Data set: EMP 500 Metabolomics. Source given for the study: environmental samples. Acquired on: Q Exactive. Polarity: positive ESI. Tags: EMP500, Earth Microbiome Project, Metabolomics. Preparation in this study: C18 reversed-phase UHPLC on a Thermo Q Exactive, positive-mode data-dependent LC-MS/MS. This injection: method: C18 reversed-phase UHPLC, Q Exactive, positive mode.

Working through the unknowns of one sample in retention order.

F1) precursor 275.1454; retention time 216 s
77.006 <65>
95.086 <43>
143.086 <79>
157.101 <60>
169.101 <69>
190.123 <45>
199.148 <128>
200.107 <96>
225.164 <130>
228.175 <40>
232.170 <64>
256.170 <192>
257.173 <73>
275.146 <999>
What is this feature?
Low-mass fragments fit 169.101 C13H13+, 157.101 C12H13+, 143.086 C11H11+, 95.086 C7H11+.

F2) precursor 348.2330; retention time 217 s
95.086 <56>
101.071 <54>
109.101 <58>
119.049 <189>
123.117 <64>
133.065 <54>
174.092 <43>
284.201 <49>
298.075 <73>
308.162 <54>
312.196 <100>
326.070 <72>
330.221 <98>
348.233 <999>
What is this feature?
Ion C24H30NO+, likely [M+H]+ of C24H29NO; structure open. A better scan would help confirm this.
Annotated peaks: 348.233 = C24H30NO+ precursor | 330.221 = C24H28N+ (H2O lost) | 284.201 = C19H26NO+ (C5H4 lost) | 174.092 = C11H12NO+ | 133.065 = C9H9O+ | 123.117 = C9H15+ | 119.049 = C8H7O+ | 109.101 = C8H13+ | 95.086 = C7H11+

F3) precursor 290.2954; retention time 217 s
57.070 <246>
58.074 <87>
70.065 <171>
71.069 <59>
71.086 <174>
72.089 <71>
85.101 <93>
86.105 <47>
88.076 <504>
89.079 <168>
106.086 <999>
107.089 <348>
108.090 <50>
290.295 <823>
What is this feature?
Low-mass fragments fit 88.076 C4H10NO+, 85.101 C6H13+, 71.086 C5H11+, 70.065 C4H8N+, 57.070 C4H9+. Often a marker: 70.065 (proline immonium); isomers are possible.
